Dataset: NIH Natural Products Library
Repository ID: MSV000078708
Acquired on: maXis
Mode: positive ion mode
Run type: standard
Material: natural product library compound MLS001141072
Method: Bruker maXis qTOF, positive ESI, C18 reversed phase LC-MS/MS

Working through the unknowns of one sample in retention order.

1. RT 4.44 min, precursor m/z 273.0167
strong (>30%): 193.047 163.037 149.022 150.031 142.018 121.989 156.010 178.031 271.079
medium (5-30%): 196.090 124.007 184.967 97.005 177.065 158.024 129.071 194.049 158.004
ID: Candidate ion formulas, none certain: C9H9N2O6S+ 0.34.

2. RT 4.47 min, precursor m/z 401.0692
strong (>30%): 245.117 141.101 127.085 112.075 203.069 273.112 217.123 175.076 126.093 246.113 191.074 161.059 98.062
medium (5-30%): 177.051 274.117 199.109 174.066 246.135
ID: By mass alone: 126.093 C7H12NO+, 98.062 C5H8NO+.

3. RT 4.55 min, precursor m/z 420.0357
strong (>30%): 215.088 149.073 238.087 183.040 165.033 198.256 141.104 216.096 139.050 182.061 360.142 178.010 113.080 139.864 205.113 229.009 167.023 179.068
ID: Not annotated.

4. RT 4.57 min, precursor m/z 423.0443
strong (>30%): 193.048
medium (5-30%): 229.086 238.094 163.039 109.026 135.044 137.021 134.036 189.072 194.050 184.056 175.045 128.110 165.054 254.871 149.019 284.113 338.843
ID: Candidate ion formulas, none certain: C12H17N4O9P2+ 0.11.

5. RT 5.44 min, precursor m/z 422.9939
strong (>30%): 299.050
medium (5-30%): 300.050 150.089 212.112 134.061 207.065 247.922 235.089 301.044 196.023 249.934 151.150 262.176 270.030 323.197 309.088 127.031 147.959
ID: By mass alone: 151.150 C11H19+.

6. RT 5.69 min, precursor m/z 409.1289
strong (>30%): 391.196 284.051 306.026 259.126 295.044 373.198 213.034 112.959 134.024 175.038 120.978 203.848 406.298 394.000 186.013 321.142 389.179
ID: The ion is C21H22NaO7+. This scan alone may not settle the call. Much of the strong signal is not assigned to this ion.

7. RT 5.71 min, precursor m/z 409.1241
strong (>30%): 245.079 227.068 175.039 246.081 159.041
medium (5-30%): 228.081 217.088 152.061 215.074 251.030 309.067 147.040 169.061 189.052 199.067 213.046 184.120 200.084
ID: Tentatively CC=C(C)C(=O)OC1c2c(ccc3ccc(=O)oc23)OC(C)(C)C1OC(C)=O (C21H22O7, [M+Na]+). Likely class: Coumarins and derivatives. Estimated probability 0.58.
Chance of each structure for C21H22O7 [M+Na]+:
- CC=C(C)C(=O)OC1c2c(ccc3ccc(=O)oc23)OC(C)(C)C1OC(C)=O, p=0.58
- CC=C(C)C(=O)OC1C(OC(C)=O)c2c(ccc3ccc(=O)oc23)OC1(C)C, p=0.10
- Samidin, CC(=O)OC1c2c(ccc3ccc(=O)oc23)OC(C)(C)C1OC(=O)C=C(C)C, p=0.09
- Isosamidin, CC(=O)OC1C(OC(=O)C=C(C)C)c2c(ccc3ccc(=O)oc23)OC1(C)C, p=0.06
- CC=C(C)C(=O)OC1c2cc3ccc(=O)oc3cc2OC(C)(C)C1OC(C)=O, p=0.04
- something else, p=0.13
Assigned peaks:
- 159.041: C8H8NaO2+
- 169.061: C10H10NaO+
- 189.052: C9H10NaO3+
- 217.088: C13H13O3+
- 227.068: C12H12NaO3+
- 251.030: C13H8NaO4+

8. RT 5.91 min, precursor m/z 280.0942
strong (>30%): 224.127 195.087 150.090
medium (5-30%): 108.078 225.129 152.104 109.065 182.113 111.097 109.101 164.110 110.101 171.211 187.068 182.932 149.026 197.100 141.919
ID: No confident match or formula.

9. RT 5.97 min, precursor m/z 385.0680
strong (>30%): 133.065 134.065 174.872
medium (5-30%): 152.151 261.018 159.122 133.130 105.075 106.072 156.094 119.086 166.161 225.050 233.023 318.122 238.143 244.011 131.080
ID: By mass alone: 166.161 C11H20N+, 131.080 C5H11N2O2+.

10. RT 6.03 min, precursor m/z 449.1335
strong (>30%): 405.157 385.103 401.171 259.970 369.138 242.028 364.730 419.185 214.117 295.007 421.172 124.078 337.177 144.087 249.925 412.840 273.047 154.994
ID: By mass alone: 124.078 C7H10NO+.

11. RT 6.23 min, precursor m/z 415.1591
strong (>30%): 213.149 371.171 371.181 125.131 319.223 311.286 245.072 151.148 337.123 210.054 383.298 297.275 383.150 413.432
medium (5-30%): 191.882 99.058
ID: Losses from the precursor: CO2 to 371.171. By mass alone: 125.131 C9H17+.

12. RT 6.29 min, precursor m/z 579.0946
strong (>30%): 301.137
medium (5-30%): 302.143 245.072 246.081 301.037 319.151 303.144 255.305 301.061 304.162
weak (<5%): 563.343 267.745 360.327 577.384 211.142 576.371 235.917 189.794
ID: Candidate ion formulas, none certain: C21H27N2O13S2+ 0.10.

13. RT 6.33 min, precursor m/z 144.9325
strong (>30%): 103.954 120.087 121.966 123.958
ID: Reads as inorganic or metal-containing ion. Estimated probability 0.80.

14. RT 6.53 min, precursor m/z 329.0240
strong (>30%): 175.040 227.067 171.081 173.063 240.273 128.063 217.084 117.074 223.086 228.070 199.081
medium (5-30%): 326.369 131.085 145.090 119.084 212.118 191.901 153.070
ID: Candidate ion formulas, none certain: C12H13N2O5S2+ 0.22.

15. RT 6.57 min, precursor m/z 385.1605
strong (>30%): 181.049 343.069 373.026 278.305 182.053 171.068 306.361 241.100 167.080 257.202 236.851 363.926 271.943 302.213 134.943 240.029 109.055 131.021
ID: Unassigned.

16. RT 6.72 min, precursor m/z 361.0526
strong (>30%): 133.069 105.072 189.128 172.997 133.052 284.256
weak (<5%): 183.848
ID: Candidate ion formulas, none certain: C15H19Cl2N2O2S+ 0.12.

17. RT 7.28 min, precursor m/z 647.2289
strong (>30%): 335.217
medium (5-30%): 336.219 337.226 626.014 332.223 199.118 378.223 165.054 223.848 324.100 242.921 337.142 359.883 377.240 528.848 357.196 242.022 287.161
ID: Best ion formula, uncertain: C30H40NaO14+. Estimated probability 0.59.
Assigned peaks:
- 242.921: CNaO13+
- 287.161: C16H24NaO3+
- 335.217: C18H32NaO4+
- 337.226: C16H33O7+
- 357.196: C18H29O7+

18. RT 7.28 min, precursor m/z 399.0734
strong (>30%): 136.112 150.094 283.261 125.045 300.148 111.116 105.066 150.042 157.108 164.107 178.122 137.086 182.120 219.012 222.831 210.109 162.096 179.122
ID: Losses from the precursor: C6H12O6 to 219.012. By mass alone: 111.116 C8H15+.

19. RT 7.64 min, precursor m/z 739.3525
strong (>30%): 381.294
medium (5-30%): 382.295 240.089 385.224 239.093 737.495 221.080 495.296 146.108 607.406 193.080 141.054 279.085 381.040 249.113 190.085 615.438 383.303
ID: Unknown.

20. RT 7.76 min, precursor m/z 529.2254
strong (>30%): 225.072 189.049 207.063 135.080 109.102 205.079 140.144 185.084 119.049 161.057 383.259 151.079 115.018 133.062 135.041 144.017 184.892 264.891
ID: By mass alone: 140.144 C9H18N+, 109.102 C8H13+.

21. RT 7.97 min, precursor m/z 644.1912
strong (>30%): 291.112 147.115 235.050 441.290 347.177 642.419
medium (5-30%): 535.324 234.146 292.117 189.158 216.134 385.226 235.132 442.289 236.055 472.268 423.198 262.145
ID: No annotation.

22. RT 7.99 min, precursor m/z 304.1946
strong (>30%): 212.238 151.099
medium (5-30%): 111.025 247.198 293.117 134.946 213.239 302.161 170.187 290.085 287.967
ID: Candidate ion formulas, none certain: C15H30NO3S+ 0.28.

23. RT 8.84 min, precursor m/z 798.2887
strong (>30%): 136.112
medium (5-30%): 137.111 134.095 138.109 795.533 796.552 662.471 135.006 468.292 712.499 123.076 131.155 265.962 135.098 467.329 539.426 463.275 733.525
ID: By mass alone: 131.155 C7H19N2+.

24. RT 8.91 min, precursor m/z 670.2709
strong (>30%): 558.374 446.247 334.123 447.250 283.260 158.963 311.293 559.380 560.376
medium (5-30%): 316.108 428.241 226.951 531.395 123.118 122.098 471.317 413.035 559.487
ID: By mass alone: 123.118 C9H15+, 122.098 C8H12N+.

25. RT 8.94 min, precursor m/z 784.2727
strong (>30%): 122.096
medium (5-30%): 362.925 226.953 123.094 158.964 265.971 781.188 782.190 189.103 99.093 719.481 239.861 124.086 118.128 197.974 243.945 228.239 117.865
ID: By mass alone: 123.094 C7H11N2+, 99.093 C5H11N2+.

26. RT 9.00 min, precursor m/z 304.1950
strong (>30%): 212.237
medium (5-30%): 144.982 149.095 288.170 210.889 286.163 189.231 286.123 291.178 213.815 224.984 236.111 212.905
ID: Candidate ion formulas, none certain: C15H30NO3S+ 0.21.
